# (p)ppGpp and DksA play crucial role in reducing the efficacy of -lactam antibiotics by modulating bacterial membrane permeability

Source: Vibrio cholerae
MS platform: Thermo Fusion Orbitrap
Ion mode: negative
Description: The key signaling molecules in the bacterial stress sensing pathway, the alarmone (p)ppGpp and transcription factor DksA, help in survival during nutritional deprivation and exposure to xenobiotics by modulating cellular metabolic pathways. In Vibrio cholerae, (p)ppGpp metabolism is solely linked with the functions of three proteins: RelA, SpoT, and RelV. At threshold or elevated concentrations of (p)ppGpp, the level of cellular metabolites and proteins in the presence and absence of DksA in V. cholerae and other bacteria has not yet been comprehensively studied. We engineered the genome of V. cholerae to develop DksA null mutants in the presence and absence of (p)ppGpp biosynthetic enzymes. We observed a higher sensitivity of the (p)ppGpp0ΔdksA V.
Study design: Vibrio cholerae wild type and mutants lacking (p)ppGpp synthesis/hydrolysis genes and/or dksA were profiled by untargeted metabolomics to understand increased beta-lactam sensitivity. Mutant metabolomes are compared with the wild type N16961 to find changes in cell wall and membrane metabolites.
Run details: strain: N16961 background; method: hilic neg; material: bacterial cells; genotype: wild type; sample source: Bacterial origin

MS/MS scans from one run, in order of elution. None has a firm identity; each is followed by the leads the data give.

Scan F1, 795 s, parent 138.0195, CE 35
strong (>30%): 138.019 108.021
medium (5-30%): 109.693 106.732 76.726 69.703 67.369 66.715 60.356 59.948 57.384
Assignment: Ion formula C6H4NO3-; adduct and structure open. A better scan would help confirm this.

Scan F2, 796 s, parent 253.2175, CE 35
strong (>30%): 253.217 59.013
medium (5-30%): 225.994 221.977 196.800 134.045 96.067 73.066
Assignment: Best ion formula, uncertain: C16H29O2-.

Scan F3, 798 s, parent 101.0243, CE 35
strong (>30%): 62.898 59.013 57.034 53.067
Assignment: Best ion formula, uncertain: C4H5O3-. (p = 0.54).
Peak assignments: 59.013: C2H3O2- loss of C2H2O | 57.034: C3H5O- loss of CO2

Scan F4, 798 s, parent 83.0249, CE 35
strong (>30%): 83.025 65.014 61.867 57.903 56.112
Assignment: Best ion formula, uncertain: C3H3N2O-. A better scan would help confirm this.

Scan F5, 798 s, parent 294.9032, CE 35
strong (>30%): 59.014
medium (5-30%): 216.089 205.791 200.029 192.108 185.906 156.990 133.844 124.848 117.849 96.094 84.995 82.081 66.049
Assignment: Reads as salt cluster ion (C4H6O8ClK2-). A better scan would help confirm this. (p = 0.94)

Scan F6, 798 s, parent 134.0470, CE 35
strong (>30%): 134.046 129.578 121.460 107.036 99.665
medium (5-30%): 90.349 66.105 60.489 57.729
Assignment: Ion formula C5H4N5-; adduct and structure open. A better scan would help confirm this. Much of the strong signal is not assigned to this ion.

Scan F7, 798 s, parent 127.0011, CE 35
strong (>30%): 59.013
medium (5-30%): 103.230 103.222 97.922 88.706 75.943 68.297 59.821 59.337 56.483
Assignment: Best ion formula, uncertain: C3H4NaO4-. Another ion of the same compound would help confirm this. Much of the strong signal is not assigned to this ion.

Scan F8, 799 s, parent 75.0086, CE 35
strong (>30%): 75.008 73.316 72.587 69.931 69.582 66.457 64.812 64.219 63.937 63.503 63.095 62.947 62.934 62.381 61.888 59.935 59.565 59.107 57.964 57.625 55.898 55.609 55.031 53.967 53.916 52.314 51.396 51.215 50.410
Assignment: Reads as inorganic or metal-containing ion. (p = 0.65)

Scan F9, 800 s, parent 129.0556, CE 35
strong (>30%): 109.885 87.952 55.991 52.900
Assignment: Ion formula C6H9O3-; adduct and structure open. A better scan would help confirm this. Much of the strong signal is not assigned to this ion.

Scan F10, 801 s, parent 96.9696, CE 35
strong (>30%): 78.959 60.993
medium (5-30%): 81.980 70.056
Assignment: Ion CH2ClO3-, likely [M-H]- of CH3ClO3; structure open. A better scan would help confirm this. (p = 0.80).
Peak assignments: 78.959: CClO2- loss of H2O | 60.993: CHO3- loss of HCl
Possible structures (probability): chloromethanetriol, OC(O)(O)Cl as [M-H]- 0.21 | Carbonic acid, O=C(O)O as [M+Cl]- 0.05 | none of these 0.74

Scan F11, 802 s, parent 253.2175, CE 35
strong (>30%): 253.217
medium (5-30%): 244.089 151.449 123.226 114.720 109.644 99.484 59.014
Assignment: Best ion formula, uncertain: C16H29O2-. A better scan would help confirm this.

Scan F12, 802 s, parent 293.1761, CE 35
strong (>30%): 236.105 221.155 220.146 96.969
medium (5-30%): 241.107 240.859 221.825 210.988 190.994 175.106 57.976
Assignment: Ion formula C17H25O4-; adduct and structure open. A better scan would help confirm this. (p = 0.98).
Peak assignments: 236.105: C13H16O4-• | 221.155: C14H21O2- loss of C3H4O2 | 220.146: C14H20O2-•

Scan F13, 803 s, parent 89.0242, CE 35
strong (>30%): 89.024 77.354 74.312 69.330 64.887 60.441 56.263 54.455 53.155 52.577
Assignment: Ion formula C3H5O3-; adduct and structure open. May be an in-source fragment. Much of the strong signal is not assigned to this ion.

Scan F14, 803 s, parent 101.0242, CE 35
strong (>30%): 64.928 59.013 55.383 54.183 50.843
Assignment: Ion formula C4H5O3-; adduct and structure open. A better scan would help confirm this. Much of the strong signal is not assigned to this ion.

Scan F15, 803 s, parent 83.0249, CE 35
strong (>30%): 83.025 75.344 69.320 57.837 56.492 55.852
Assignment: Best ion formula, uncertain: C3H3N2O-. A better scan would help confirm this. Much of the strong signal is not assigned to this ion.

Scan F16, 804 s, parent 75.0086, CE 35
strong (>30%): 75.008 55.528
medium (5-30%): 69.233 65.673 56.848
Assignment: Ion formula C2H3O3-; adduct and structure open. May be an in-source fragment. Much of the strong signal is not assigned to this ion.
